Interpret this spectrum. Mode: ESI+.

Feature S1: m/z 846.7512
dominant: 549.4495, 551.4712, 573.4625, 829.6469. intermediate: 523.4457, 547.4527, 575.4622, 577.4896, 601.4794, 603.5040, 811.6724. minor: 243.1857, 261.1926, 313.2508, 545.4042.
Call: The ion is C53H100NO6+. This scan alone may not settle the call. Some main peaks are unassigned, so the spectrum may be mixed. Eluted at 1642 s.

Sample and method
Source: Homo sapiens
Acquired on: LTQ Velos ETD
Preparation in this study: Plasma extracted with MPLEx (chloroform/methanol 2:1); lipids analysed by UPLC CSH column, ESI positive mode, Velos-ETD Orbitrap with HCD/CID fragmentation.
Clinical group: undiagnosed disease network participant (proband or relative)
Method: LC-MS/MS lipidomics, positive mode
Material: blood plasma
Project: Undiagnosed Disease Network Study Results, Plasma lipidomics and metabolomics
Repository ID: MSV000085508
